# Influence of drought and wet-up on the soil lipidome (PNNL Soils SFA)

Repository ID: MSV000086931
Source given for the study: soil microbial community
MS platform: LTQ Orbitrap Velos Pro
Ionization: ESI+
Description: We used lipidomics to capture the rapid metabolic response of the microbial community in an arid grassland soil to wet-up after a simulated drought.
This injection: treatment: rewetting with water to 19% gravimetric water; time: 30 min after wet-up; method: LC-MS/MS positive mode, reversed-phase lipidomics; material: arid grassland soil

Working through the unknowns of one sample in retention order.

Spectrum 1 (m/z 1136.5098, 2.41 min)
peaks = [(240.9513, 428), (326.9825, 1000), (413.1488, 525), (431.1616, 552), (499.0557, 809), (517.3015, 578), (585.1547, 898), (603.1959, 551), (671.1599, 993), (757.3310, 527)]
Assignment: Ion formula probably C52H82NO26+. Another ion of the same compound would help confirm this. Confidence 0.53.
Peak assignments: 326.9825 C8H7O14+; 431.1616 C30H23O3+; 499.0557 C16H19O18+; 757.3310 C29H57O22+

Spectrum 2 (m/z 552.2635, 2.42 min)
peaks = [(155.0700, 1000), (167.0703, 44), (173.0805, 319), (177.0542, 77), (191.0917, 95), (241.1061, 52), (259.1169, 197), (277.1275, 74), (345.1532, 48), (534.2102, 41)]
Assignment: Likely CC(O)CC(=O)OC(C)CC(=O)OC(C)CC(=O)OC(C)CC(=O)OC(C)CC(=O)OC(C)CC(=O)O (C24H38O13, [M+NH4]+). Class: Carboxylic acids and derivatives. Confidence 0.73.
Ranked candidates for C24H38O13 [M+NH4]+: CC(O)CC(=O)OC(C)CC(=O)OC(C)CC(=O)OC(C)CC(=O)OC(C)CC(=O)OC(C)CC(=O)O (0.73); something else (0.27)
Peak assignments: 155.0700 C8H11O3+; 167.0703 C9H11O3+; 173.0805 C8H13O4+; 177.0542 C10H9O3+; 191.0917 C8H15O5+; 241.1061 C12H17O5+; 259.1169 C12H19O6+; 277.1275 C12H21O7+; 345.1532 C16H25O8+

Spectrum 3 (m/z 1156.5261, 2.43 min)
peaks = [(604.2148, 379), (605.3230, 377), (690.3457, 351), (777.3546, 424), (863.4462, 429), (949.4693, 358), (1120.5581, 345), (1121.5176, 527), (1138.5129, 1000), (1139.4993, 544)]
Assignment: Ion formula probably C52H84NO27+. The selected precursor is its M+2 isotope peak. Confidence 0.67.

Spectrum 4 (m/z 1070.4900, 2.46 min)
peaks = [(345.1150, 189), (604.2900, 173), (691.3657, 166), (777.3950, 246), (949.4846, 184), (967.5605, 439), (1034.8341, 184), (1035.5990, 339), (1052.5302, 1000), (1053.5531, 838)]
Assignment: Ion formula probably C48H78NO25+. The selected precursor is its M+2 isotope peak.

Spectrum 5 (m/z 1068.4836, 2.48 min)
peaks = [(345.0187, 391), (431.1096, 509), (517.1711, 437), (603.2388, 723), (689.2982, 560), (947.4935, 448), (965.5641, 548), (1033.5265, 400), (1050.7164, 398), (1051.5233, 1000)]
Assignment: Ion formula probably C48H78NO25+. This scan alone may not settle the call.

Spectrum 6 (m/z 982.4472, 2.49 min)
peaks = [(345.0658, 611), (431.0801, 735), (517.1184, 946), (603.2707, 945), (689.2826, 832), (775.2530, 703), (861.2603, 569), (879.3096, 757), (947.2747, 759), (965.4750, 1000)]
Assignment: Ion formula probably C44H72NO23+. This scan alone may not settle the call.

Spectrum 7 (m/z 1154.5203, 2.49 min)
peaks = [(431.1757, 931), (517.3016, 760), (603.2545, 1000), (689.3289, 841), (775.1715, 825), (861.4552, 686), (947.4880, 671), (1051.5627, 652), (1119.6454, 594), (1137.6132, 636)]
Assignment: Ion formula probably C52H84NO27+. This scan alone may not settle the call.

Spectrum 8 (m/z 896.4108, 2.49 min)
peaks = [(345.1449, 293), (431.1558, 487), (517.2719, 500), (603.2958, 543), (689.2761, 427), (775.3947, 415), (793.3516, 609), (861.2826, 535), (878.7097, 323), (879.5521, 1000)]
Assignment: Ion formula probably C40H66NO21+. This scan alone may not settle the call.

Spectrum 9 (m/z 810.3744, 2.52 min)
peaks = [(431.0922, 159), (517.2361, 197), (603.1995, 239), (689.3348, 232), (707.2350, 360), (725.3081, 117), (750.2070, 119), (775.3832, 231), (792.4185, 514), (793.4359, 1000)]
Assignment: Ion formula probably C36H60NO19+. This scan alone may not settle the call. Much of the strong signal is not assigned to this ion.

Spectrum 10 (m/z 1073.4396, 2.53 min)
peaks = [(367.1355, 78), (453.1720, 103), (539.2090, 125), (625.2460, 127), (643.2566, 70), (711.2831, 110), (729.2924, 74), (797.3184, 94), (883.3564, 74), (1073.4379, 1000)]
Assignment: Ion C48H74NaO25+, likely [M+Na]+ of C48H74O25; structure open. Confidence 0.86.
Ranked candidates for C48H74O25 [M+Na]+: CC(O)CC(=O)OC(C)CC(=O)OC(C)CC(=O)OC(C)CC(=O)OC(C)CC(=O)OC(C)CC(=O)OC(C)CC(=O)OC(C)CC(=O)OC(C)CC(=O)OC(C)CC(=O)OC(C)CC(=O)OC(C)CC(=O)O (in silico) (0.15); something else (0.85)
Peak assignments: 367.1355 C16H24NaO8+; 453.1720 C20H30NaO10+; 1073.4379 precursor

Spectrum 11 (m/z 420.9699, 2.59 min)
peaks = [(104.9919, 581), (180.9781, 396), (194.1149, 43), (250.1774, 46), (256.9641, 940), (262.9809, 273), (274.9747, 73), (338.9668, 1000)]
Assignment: Reads as inorganic or metal-containing ion. Confidence 0.80.

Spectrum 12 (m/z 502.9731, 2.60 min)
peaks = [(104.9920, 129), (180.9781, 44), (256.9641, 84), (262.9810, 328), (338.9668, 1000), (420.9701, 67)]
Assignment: Reads as inorganic or metal-containing ion. Confidence 0.80.

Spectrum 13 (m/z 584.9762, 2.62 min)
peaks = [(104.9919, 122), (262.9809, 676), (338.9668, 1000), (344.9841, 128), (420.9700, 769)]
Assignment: Reads as inorganic or metal-containing ion. Confidence 0.80.

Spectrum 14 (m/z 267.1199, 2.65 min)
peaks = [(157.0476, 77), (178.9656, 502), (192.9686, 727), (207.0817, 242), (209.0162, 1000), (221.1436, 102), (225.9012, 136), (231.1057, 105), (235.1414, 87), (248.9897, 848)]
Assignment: Ion formula probably C12H20NaO5+. This scan alone may not settle the call. Much of the strong signal is not assigned to this ion.

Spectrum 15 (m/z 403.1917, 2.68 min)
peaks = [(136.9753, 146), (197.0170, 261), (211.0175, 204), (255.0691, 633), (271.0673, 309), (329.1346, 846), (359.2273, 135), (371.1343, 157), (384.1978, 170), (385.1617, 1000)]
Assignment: Ion formula probably C17H32NaO9+. This scan alone may not settle the call. Much of the strong signal is not assigned to this ion.

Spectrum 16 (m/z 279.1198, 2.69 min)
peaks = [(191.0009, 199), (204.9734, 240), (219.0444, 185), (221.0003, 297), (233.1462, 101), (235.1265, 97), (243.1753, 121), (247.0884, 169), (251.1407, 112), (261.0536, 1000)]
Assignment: Ion formula probably C13H20NaO5+. This scan alone may not settle the call. Much of the strong signal is not assigned to this ion.

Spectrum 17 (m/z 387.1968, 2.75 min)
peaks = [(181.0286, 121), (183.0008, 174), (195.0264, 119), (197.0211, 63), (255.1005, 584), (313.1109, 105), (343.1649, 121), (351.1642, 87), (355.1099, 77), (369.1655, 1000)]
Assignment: Ion formula probably C17H32NaO8+. This scan alone may not settle the call. Much of the strong signal is not assigned to this ion.

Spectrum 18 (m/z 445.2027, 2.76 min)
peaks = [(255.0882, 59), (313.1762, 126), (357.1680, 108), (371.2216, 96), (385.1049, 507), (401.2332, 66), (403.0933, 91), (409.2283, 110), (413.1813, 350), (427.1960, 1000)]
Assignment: Composition C19H34NaO10+; not identified further. This scan alone may not settle the call.

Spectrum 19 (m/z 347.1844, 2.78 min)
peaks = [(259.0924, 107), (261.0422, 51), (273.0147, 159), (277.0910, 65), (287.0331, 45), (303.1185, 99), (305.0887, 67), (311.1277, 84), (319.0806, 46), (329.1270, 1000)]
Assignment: Composition C20H27O5+; not identified further. This scan alone may not settle the call. Much of the strong signal is not assigned to this ion.

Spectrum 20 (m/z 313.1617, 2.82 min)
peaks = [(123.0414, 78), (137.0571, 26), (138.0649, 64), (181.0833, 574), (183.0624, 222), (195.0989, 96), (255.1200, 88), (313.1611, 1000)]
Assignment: Ion C14H26NaO6+, likely [M+Na]+ of C14H26O6; structure open. Confidence 0.88.
Peak assignments: 123.0414 C5H8NaO2+; 137.0571 C6H10NaO2+; 181.0833 C8H14NaO3+; 183.0624 C7H12NaO4+; 195.0989 C9H16NaO3+; 255.1200 C11H20NaO5+ (loss of C3H6O); 313.1611 precursor

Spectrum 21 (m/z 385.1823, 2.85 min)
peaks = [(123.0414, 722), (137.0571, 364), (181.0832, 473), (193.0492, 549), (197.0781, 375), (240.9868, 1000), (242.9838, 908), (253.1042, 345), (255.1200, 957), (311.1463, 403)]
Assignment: Ion C17H30NaO8+, likely [M+Na]+ of C17H30O8; structure open. Confidence 0.78.
Peak assignments: 123.0414 C5H8NaO2+; 137.0571 C6H10NaO2+; 181.0832 C8H14NaO3+; 193.0492 C10H9O4+; 197.0781 C8H14NaO4+; 253.1042 C11H18NaO5+; 255.1200 C11H20NaO5+; 311.1463 C14H24NaO6+ (loss of C3H6O2)

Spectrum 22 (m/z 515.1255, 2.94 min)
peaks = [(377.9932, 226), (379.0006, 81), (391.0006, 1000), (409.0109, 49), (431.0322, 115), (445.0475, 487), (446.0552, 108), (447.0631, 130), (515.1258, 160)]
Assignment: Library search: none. Ranked ion formulas (unconfirmed): C22H24N2NaO11+, score 0.14; C28H23N2O6S+, score 0.08. Mass differences fit C5H8 to 447.0631.

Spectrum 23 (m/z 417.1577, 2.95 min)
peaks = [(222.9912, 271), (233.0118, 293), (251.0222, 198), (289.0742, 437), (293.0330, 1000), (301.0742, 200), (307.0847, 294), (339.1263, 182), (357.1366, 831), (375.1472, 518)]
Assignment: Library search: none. Ranked ion formulas (unconfirmed): C20H25N4O4S+, score 0.56. Top candidate: [M+H]+ of C20H24N4O4S. If C20H25N4O4S+: main product ions: 375.1472 C18H23N4O3S+, 357.1366 C18H21N4O2S+, 339.1263 C18H19N4OS+, 307.0847 C13H15N4O3S+, 301.0742 C14H13N4O2S+, 293.0330 C11H9N4O4S+, 289.0742 C13H13N4O2S+, 251.0222 C9H7N4O3S+, 233.0118 C9H5N4O2S+. Mass differences fit C2H2O to 375.1472, C2H4O2 to 357.1366.

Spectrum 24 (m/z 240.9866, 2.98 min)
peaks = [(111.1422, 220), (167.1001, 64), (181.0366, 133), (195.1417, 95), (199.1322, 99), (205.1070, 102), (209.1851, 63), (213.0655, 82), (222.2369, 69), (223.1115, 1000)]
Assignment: Reads as inorganic or metal-containing ion. This scan alone may not settle the call. Confidence 0.78.

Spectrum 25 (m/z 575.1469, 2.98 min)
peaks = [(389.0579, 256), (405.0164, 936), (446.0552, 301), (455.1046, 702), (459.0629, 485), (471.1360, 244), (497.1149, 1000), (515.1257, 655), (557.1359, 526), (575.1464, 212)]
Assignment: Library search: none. Ranked ion formulas (unconfirmed): C38H23O6+, score 0.85; C30H27N2O8S+, score 0.09. If C38H23O6+: fragment formulas: 557.1359 C38H21O5+, 515.1257 C36H19O4+, 471.1360 C35H19O2+. Mass differences fit H2O to 557.1359, C2H4O2 to 515.1257.

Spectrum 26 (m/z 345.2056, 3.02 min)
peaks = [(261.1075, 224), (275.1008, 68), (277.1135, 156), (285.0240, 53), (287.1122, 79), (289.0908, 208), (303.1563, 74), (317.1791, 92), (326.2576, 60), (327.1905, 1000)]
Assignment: Ion formula probably C21H29O4+.

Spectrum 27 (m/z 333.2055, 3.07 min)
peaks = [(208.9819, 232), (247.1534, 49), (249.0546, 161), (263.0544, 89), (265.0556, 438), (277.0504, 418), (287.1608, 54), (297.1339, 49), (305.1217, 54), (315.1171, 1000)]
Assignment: Composition C20H29O4+; not identified further. This scan alone may not settle the call. Much of the strong signal is not assigned to this ion.

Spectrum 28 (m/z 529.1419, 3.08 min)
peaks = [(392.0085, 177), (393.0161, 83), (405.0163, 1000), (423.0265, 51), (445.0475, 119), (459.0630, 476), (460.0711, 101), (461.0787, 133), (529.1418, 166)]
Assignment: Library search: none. Ranked ion formulas (unconfirmed): C23H26N2NaO11+, score 0.11. Mass differences fit C5H8 to 461.0787.

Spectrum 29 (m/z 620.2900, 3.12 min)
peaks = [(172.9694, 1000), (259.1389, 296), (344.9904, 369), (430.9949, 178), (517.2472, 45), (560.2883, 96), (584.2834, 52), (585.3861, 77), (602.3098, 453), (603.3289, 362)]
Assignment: Ion formula probably C28H46NO14+. This scan alone may not settle the call. Much of the strong signal is not assigned to this ion.

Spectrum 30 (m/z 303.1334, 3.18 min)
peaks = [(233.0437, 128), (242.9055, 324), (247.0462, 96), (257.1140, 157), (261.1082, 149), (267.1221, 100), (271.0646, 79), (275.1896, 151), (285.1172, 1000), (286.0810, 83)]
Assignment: Ion formula probably C16H19N2O4+. This scan alone may not settle the call. Much of the strong signal is not assigned to this ion.
